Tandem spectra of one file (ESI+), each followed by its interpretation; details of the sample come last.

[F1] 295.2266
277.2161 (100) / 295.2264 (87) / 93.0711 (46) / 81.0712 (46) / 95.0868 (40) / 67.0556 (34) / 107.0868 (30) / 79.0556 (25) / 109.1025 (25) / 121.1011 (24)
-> The ion is C18H31O3+. This scan alone may not settle the call. RT 342 s.

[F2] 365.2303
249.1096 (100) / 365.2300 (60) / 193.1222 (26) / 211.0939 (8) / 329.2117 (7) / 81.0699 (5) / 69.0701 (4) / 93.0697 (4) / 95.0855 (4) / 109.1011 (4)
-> Formula candidates: C19H34NaO5+ (91% of fragment height). Small ions: 81.0699 C6H9+. RT 347 s.

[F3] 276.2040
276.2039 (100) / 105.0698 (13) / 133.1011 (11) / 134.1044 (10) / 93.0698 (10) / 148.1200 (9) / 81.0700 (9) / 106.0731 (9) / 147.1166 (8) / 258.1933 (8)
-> The ion is C18H27O2+. The selected precursor is its M+1 isotope peak. Confidence 0.92. RT 362 s.

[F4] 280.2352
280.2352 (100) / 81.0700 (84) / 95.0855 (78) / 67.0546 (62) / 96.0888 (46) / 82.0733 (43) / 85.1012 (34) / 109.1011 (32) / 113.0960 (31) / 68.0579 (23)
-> The ion is C18H31O2+. Class: Fatty Acyls. The selected precursor is its M+1 isotope peak. Confidence 0.98. RT 334 s.

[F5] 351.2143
221.1148 (100) C11H18NaO3+ / 351.2130 (42) precursor / 263.1252 (28) C13H20NaO4+ / 303.2291 (27) / 165.0522 (25) C7H10NaO3+ / 191.1040 (22) C10H16NaO2+ / 180.1118 (12) / 81.0700 (12) C6H9+ / 179.1432 (11) C12H19O+ / 71.0858 (11) C5H11+
-> Tentative composition C18H32NaO5+. Another ion of the same compound would help confirm this. Confidence 0.70. RT 359 s.

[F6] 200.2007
200.2007 (100) precursor / 88.0757 (18) C4H10NO+ / 102.0913 (11) C5H12NO+ / 57.0703 (7) C4H9+ / 74.0602 (4) C3H8NO+ / 116.1070 (3) C6H14NO+ / 71.0858 (3) C5H11+ / 83.0856 (1) C6H11+ / 130.1226 (1) C7H16NO+ / 69.0702 (1) C5H9+
-> Likely Dodecanamide, CCCCCCCCCCCC(N)=O or a close isomer (C12H25NO, [M+H]+). Class: Fatty Acyls. Confidence 0.76. RT 363 s.
Chance of each structure for C12H25NO [M+H]+: Dodecanamide, CCCCCCCCCCCC(N)=O: 76%; none of these: 24%

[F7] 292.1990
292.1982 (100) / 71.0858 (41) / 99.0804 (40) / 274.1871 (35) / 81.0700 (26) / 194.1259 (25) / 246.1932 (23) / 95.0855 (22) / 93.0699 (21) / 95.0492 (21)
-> The ion is C18H27O3+. The selected precursor is its M+1 isotope peak. Confidence 0.95. RT 343 s.

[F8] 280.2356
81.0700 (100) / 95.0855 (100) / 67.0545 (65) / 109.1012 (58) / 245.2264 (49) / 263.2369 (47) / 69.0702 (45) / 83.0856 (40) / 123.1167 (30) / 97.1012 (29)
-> Tentative composition C18H31O2+. The selected precursor is its M+1 isotope peak. Confidence 0.68. RT 357 s.

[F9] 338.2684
320.2583 (100) C20H34NO2+ / 62.0604 (90) C2H8NO+ / 71.0858 (26) C5H11+ / 240.1957 (24) C14H26NO2+ / 222.1852 (24) C14H24NO+ / 99.0804 (20) C6H11O+ / 179.1429 (13) C12H19O+ / 338.2697 (12) precursor / 81.0700 (11) C6H9+ / 296.2572 (11)
-> Likely the lipid NAE 18:3;O (C20H35NO3, [M+H]+). Confidence 0.81. RT 340 s.

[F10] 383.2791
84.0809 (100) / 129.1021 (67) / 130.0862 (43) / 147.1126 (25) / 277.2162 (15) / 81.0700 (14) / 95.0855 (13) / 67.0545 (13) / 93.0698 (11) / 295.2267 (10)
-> Small ions: 147.1126 C6H15N2O2+, 130.0862 C6H12NO2+, 129.1021 C6H13N2O+, 95.0855 C7H11+, 93.0698 C7H9+, 84.0809 C5H10N+, 81.0700 C6H9+, 67.0545 C5H7+. Often a marker: 84.0809 (lysine or pipecolate immonium); isomers are possible. RT 335 s.

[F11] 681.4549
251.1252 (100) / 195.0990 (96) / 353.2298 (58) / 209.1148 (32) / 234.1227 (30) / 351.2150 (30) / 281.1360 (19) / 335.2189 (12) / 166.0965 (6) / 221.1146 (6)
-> Formula candidates: C36H66NaO10+ (95% of fragment height). RT 361 s.

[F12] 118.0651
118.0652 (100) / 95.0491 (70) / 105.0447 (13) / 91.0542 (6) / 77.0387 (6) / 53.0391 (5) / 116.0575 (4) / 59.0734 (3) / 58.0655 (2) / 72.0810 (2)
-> Tentative composition C8H8N+. RT 340 s.

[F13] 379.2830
57.0703 (100) C4H9+ / 85.0648 (43) C5H9O+ / 100.0756 (36) / 277.2160 (14) C18H29O2+ / 295.2265 (10) C18H31O3+ / 101.0789 (9) / 81.0700 (7) C6H9+ / 95.0855 (6) C7H11+ / 67.0546 (5) C5H7+ / 379.2886 (5) precursor
-> Tentative composition C23H39O4+. Another ion of the same compound would help confirm this. Confidence 0.75. RT 351 s.

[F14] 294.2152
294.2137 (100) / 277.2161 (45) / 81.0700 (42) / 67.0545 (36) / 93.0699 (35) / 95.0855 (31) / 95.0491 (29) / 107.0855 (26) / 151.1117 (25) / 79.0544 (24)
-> Tentative composition C18H29O3+. The selected precursor is its M+1 isotope peak. Confidence 0.75. RT 343 s.

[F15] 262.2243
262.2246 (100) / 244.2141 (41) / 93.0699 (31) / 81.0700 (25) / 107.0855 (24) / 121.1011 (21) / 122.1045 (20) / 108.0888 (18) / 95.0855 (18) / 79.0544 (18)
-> Tentative composition C18H29O+. The selected precursor is its M+1 isotope peak. RT 346 s.

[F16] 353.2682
81.0700 (100) C6H9+ / 95.0855 (94) C7H11+ / 261.2213 (94) C18H29O+ / 93.0698 (70) C7H9+ / 67.0545 (67) C5H7+ / 107.0854 (59) C8H11+ / 121.1011 (56) / 243.2106 (52) C18H27+ / 135.1167 (51) C10H15+ / 109.1012 (42) C8H13+
-> Tentatively the lipid MG 18:3 (C21H36O4, [M+H]+). Confidence 0.57. RT 350 s.

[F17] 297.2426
81.0700 (100) C6H9+ / 279.2144 (87) / 95.0855 (82) C7H11+ / 67.0545 (65) C5H7+ / 109.1012 (57) C8H13+ / 69.0702 (40) C5H9+ / 135.1166 (40) C10H15+ / 93.0699 (39) C7H9+ / 121.1012 (38) / 181.1415 (38)
-> Tentatively the lipid FA 18:1;O2 (C18H34O4, [M+H-H2O]+). Confidence 0.53. RT 361 s.

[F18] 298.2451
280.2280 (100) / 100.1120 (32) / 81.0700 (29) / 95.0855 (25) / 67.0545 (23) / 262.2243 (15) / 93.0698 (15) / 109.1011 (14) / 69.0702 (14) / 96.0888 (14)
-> Tentative composition C18H33O3+. The selected precursor is its M+1 isotope peak. Confidence 0.88. RT 336 s.

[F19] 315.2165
81.0700 (100) C6H9+ / 67.0546 (94) C5H7+ / 95.0856 (57) C7H11+ / 93.0699 (56) C7H9+ / 131.0855 (47) C10H11+ / 107.0853 (46) C8H11+ / 109.1011 (45) C8H13+ / 297.1851 (43) / 79.0544 (42) C6H7+ / 145.1011 (42) C11H13+
-> Tentative composition C17H31O5+. Confidence 0.89. RT 355 s.

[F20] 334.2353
334.2354 (100) precursor / 194.1149 (15) C9H17NNaO2+ / 246.1463 (5) C13H21NNaO2+ / 81.0186 (4) / 316.2271 (2) / 234.1467 (2) C12H21NNaO2+ / 206.1147 (1) C10H17NNaO2+ / 220.1296 (1) / 94.0263 (1) C3H5NNaO+ / 208.1309 (1) C10H19NNaO2+
-> Tentative composition C18H33NNaO3+. Confidence 0.71. RT 358 s.

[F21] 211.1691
81.0336 (100) C5H5O+ / 83.0856 (49) C6H11+ / 193.1221 (41) / 83.0492 (40) C5H7O+ / 95.0491 (38) C6H7O+ / 81.0699 (35) C6H9+ / 91.0541 (28) C7H7+ / 119.0854 (28) / 147.1166 (25) C11H15+ / 79.0543 (24) C6H7+
-> Likely formula C13H22O2 ([M+H]+, ion C13H23O2+). Confidence 0.80. RT 338 s.

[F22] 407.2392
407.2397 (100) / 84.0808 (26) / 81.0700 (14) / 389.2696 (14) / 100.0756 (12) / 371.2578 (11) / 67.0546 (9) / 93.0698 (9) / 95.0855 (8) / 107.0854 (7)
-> Small ions: 107.0854 C8H11+, 100.0756 C5H10NO+, 95.0855 C7H11+, 93.0698 C7H9+, 84.0808 C5H10N+, 81.0700 C6H9+, 67.0546 C5H7+. Often a marker: 84.0808 (lysine or pipecolate immonium); isomers are possible. RT 340 s.

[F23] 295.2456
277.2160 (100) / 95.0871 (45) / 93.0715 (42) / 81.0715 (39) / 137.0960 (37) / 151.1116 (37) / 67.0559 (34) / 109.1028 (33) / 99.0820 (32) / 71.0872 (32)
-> The ion is C18H32NO2+. The selected precursor is its M+1 isotope peak. RT 359 s.

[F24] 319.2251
319.2250 (100) precursor / 301.2141 (83) C18H30NaO2+ / 81.0699 (24) C6H9+ / 93.0699 (18) C7H9+ / 79.0543 (16) C6H7+ / 67.0545 (16) C5H7+ / 119.0854 (15) C9H11+ / 105.0698 (14) C8H9+ / 107.0856 (13) C8H11+ / 131.0854 (13) C10H11+
-> Tentative composition C18H32NaO3+. Another ion of the same compound would help confirm this. Confidence 0.85. RT 363 s.

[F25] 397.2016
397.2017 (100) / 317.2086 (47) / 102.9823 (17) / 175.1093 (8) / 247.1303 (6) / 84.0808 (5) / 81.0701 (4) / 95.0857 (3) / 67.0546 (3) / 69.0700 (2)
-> Small ions: 95.0857 C7H11+, 84.0808 C5H10N+, 81.0701 C6H9+, 67.0546 C5H7+. RT 360 s.

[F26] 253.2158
81.0700 (100) C6H9+ / 67.0545 (67) C5H7+ / 69.0702 (63) C5H9+ / 93.0699 (61) C7H9+ / 95.0855 (59) C7H11+ / 83.0856 (50) C6H11+ / 107.0855 (42) C8H11+ / 133.1011 (39) / 121.1011 (38) / 149.1325 (35) C11H17+
-> Tentatively the lipid FA 16:1;O (C16H30O3, [M+H-H2O]+). Confidence 0.65. RT 346 s.

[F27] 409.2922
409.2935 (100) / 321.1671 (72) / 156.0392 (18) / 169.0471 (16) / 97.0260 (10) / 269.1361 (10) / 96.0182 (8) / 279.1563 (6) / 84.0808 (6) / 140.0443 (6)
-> Tentative composition C22H42NaO5+. Another ion of the same compound would help confirm this. RT 365 s.

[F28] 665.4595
665.4592 (100) precursor / 353.2299 (70) C18H34NaO5+ / 335.2196 (26) C18H32NaO4+ / 317.2092 (4) C18H30NaO3+ / 647.4473 (3) C36H64NaO8+ / 507.3307 (3) C27H48NaO7+ / 84.0808 (3) / 195.1001 (2) / 485.7802 (2) / 354.2341 (2)
-> Likely formula C36H66O9 ([M+Na]+, ion C36H66NaO9+). This scan alone may not settle the call. Confidence 0.71. RT 352 s.

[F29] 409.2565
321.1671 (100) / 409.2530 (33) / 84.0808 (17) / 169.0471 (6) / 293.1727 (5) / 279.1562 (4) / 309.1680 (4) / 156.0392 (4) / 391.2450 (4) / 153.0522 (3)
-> Small ions: 84.0808 C5H10N+. Often a marker: 84.0808 (lysine or pipecolate immonium); isomers are possible. RT 364 s.

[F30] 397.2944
317.2086 (100) / 57.0704 (65) C4H9+ / 102.9824 (58) / 175.1093 (58) / 277.2161 (41) C18H29O2+ / 81.0700 (40) C6H9+ / 95.0855 (34) C7H11+ / 93.0699 (31) C7H9+ / 67.0545 (28) C5H7+ / 295.2265 (27) C18H31O3+
-> Tentative composition C23H41O5+. Confidence 0.53. RT 351 s.

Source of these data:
Source given for the study: environmental samples
Mass spectrometer: Q Exactive
Method: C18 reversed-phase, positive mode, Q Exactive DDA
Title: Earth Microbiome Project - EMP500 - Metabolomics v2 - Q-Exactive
